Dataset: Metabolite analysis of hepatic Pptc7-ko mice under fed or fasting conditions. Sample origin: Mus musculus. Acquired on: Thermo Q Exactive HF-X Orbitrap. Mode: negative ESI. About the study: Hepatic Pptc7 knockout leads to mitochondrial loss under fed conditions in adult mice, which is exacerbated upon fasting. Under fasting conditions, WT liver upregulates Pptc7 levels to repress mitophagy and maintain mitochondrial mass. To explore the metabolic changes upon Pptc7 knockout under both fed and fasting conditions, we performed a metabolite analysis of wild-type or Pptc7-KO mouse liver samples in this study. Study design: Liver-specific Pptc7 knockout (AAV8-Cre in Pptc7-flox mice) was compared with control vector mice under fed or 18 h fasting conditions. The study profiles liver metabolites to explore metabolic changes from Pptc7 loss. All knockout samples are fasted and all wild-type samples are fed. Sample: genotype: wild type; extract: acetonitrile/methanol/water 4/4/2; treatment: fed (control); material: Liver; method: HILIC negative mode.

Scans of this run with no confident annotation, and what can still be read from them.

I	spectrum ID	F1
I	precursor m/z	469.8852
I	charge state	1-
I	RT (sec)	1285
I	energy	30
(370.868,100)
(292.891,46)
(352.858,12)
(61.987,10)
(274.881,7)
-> Likely inorganic or metal-containing ion. (p = 0.80)

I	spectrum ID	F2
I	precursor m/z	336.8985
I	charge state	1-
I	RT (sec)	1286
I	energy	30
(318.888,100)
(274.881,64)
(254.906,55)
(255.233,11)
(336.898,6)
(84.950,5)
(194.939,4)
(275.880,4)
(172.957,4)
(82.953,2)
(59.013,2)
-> Likely inorganic or metal-containing ion. (p = 0.80)

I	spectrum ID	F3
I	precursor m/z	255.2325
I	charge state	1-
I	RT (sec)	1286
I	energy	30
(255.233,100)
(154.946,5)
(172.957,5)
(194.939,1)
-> Ion formula probably C16H31O2-.

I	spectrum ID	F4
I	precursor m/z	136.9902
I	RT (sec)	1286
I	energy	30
(94.980,100) <CH3O3S- (C2H2O lost)>
(76.969,17) <CHO2S- (C2H4O2 lost)>
(131.885,6)
(98.883,5)
-> Ion formula probably C3H5O4S-. (p = 0.65)

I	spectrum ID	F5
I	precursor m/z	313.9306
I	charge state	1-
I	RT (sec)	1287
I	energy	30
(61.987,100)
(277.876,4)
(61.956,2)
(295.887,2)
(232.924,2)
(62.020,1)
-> Likely inorganic or metal-containing ion. (p = 0.80)

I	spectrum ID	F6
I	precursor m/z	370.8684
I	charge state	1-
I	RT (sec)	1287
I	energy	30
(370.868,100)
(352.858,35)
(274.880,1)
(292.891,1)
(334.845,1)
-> Likely inorganic or metal-containing ion. (p = 0.80)

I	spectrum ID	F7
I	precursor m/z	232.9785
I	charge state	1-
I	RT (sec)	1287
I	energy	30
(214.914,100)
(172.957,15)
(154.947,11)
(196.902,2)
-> Likely inorganic or metal-containing ion. (p = 0.80) The spectrum may be mixed.

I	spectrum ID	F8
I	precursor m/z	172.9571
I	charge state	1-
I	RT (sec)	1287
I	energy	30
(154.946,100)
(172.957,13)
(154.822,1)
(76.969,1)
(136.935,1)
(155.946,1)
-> Losses from the precursor: H2O to 154.946. Formula candidates: C5H2ClN2OS- 0.20.

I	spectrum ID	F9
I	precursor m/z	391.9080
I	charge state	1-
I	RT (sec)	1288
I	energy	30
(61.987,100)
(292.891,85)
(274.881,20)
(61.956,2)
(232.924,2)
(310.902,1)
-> Likely inorganic or metal-containing ion. (p = 0.80)

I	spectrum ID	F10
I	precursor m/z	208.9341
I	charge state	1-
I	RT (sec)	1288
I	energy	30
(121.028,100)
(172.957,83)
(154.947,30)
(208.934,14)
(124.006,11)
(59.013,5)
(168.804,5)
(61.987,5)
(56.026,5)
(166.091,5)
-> Likely metal adduct ion. (p = 0.69)

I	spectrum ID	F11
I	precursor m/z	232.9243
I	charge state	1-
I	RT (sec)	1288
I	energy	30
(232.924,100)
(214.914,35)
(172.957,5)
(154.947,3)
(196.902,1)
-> Likely inorganic or metal-containing ion. (p = 0.80)

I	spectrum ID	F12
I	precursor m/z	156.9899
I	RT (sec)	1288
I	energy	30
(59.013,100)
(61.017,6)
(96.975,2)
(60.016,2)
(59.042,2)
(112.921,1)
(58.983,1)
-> Losses from the precursor: H3PO4 to 59.013. The spectrum may be mixed.

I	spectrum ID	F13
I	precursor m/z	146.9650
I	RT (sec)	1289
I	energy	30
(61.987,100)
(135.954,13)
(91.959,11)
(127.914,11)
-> Likely inorganic or metal-containing ion. (p = 0.65)

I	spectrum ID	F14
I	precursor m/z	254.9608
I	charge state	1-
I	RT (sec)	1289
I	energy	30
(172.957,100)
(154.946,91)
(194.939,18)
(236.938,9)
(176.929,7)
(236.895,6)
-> Likely inorganic or metal-containing ion. (p = 0.80) The spectrum may be mixed.

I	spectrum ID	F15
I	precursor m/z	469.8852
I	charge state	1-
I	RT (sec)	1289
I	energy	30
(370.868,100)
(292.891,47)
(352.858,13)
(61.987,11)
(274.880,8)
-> Likely inorganic or metal-containing ion. (p = 0.80)
